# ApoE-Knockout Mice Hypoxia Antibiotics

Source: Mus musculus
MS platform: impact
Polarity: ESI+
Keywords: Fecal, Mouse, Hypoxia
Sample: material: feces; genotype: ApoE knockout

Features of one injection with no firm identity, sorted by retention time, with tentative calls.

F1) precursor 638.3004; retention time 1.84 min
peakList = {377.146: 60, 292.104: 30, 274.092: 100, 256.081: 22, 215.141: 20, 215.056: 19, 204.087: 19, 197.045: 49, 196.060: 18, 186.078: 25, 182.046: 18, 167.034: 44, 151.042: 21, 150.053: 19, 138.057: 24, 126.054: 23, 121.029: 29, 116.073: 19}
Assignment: Formula: undetermined. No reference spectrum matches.

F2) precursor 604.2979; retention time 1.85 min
peakList = {604.295: (73, "precursor"), 490.238: 21, 489.230: 51, 442.240: (20, "C20H34N4O7+•"), 441.233: (19, "C20H33N4O7+ loss of C9H9NO2"), 360.190: 43, 342.182: (19, "C19H24N3O3+"), 326.171: (70, "C15H24N3O5+"), 261.123: (81, "C14H17N2O3+"), 233.128: (67, "C13H17N2O2+"), 228.110: (23, "C8H14N5O3+"), 227.102: 62, 197.128: (100, "C10H17N2O2+"), 169.134: (84, "C9H17N2O+"), 136.076: (48, "C8H10NO+"), 120.082: 24, 116.070: 39, 86.098: 19}
Assignment: Likely beta-casochemotide-1, CC(C)C(NC(=O)C1CCCN1C(=O)C(N)Cc1ccc(O)cc1)C(=O)NC(CCC(=O)O)C(=O)N1CCCC1C(=O)O or a close isomer (C29H41N5O9, [M+H]+). (p = 0.71).
Possible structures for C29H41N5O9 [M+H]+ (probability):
- beta-casochemotide-1, CC(C)C(NC(=O)C1CCCN1C(=O)C(N)Cc1ccc(O)cc1)C(=O)NC(CCC(=O)O)C(=O)N1CCCC1C(=O)O (71%)
- none of these (29%)

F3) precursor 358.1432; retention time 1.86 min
peakList = {263.134: 4, 229.153: 2, 217.132: 5, 215.084: 4, 195.077: (6, "C9H11N2O3+ loss of C6H13NO2S"), 168.085: 8, 167.082: (100, "C8H11N2O2+ loss of C7H13NO3S"), 159.091: 3, 139.086: (7, "C7H11N2O+"), 130.063: 3, 124.076: 3, 122.060: (12, "C7H8NO+"), 120.080: 4, 117.075: 3, 116.070: (49, "C5H10NO2+"), 107.050: 2, 104.053: (8, "C4H10NS+"), 84.042: 5}
Assignment: C15H24N3O5S+; most likely C15H23N3O5S as [M+H]+. No structure assigned. (p = 0.83).
Possible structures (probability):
- CSCCC(NC(=O)C1CCC(=O)N1)C(=O)N1CCCC1C(=O)O as [M+H]+ (in silico) (20%)
- Glu-Met-Pro, CSCCC(NC(=O)C(N)CCC(=O)O)C(=O)N1CCCC1C(=O)O as [M+H-H2O]+ (4%)
- none of these (76%)

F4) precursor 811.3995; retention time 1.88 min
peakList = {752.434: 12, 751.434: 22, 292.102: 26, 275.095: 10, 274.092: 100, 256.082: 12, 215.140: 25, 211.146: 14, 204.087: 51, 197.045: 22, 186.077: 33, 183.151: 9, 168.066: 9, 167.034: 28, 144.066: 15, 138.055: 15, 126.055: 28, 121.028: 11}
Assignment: Low-mass fragments fit 168.066 C8H10NO3+, 144.066 C6H10NO3+. Formula: undetermined. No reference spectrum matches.

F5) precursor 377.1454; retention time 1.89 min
peakList = {377.142: (14, "precursor"), 375.126: 22, 357.117: 11, 257.075: 11, 244.092: 12, 243.087: 100, 234.145: 11, 216.077: (23, "C11H10N3O2+ loss of C6H11NO4"), 209.140: (10, "C10H17N4O+ loss of C7H4O5"), 204.105: 10, 200.082: (26, "C11H10N3O+ loss of C6H11NO5"), 198.063: (13, "C8H10N2O4+•"), 186.102: (12, "C11H12N3+ loss of C6H9NO6"), 173.091: 10, 172.088: (29, "C12H12O+•"), 159.119: 10, 158.061: (10, "C10H8NO+"), 137.062: 19}
Assignment: Tentatively Riboflavin, Cc1cc2nc3c(=O)[nH]c(=O)nc-3n(CC(O)C(O)C(O)CO)c2cc1C (C17H20N4O6, [M+H]+). Likely class: Pteridines and derivatives. (p = 0.58).
Possible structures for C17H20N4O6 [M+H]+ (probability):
- Riboflavin, Cc1cc2nc3c(=O)[nH]c(=O)nc-3n(CC(O)C(O)C(O)CO)c2cc1C (58%)
- Cc1ccc2c(nc3c(=O)[nH]c(=O)nc-3n2CC(O)C(O)C(O)CO)c1C (8%)
- Cc1cc2nc3c(=O)n(O)c(=O)nc-3n(CC(O)C(O)CCO)c2cc1C (in silico) (3%)
- none of these (31%)

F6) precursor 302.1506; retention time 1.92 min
peakList = {246.157: 11, 216.122: 15, 202.107: 12, 190.121: 13, 170.059: (33, "C11H8NO+ loss of C5H12N2O2"), 169.132: 20, 160.090: 13, 159.093: (100, "C10H11N2+ loss of C6H9NO3"), 145.051: 19, 144.082: (11, "C10H10N+ loss of C6H10N2O3"), 143.096: 15, 142.064: 16, 133.083: 18, 132.081: (49, "C9H10N+ loss of C7H10N2O3"), 130.064: (24, "C9H8N+ loss of C7H12N2O3"), 117.061: 14, 116.073: 14, 84.082: (11, "C5H10N+")}
Assignment: [M+H]+ of C16H19N3O3; a weak lead is trp-pro, NC(Cc1c[nH]c2ccccc12)C(=O)N1CCCC1C(=O)O or something close to it. Likely class: Carboxylic acids and derivatives. (p = 0.59).
Possible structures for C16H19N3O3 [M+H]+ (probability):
- trp-pro, NC(Cc1c[nH]c2ccccc12)C(=O)N1CCCC1C(=O)O (47%)
- NC(Cc1cc2ccccc2[nH]1)C(=O)N1CCCC1C(=O)O (3%)
- none of these (50%)

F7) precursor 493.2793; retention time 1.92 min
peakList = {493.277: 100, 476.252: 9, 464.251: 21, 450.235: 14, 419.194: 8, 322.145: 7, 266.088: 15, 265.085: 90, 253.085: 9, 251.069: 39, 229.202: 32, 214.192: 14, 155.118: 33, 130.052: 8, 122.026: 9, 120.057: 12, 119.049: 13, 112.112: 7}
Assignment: Low-mass fragments fit 155.118 C8H15N2O+, 112.112 C7H14N+. Formula: undetermined. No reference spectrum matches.

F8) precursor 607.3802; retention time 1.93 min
peakList = {395.269: (25, "C25H35N2O2+"), 337.148: (9, "C10H21N6O7+"), 314.205: (10, "C10H28N5O6+"), 297.198: 12, 296.198: (50, "C15H26N3O3+"), 293.114: 22, 266.122: 9, 265.119: 32, 216.144: 25, 215.139: (85, "C10H19N2O3+"), 214.124: 9, 213.124: (100, "C10H17N2O3+"), 198.136: (9, "C8H16N5O+"), 197.128: (70, "C10H17N2O2+"), 171.147: 9, 169.133: (38, "C9H17N2O+"), 160.046: 10, 136.076: (33, "C8H10NO+")}
Assignment: [M+H]+ of C30H50N6O7; a weak lead is CC(C)C(NC(=O)C1CCCN1)C(=O)NC(C(=O)NC(C(=O)N1CCCC1C(=O)N1CCCC1C(=O)O)C(C)C)C(C)C or something close to it. A better scan would help confirm this. (p = 0.56).
Possible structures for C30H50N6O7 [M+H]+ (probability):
- CC(C)C(NC(=O)C1CCCN1)C(=O)NC(C(=O)NC(C(=O)N1CCCC1C(=O)N1CCCC1C(=O)O)C(C)C)C(C)C (56%)
- CC(C)C(N)C(=O)N1CCCC1C(=O)NC(C(=O)NC(C(=O)N1CCCC1C(=O)N1CCCC1C(=O)O)C(C)C)C(C)C (in silico) (3%)
- none of these (41%)
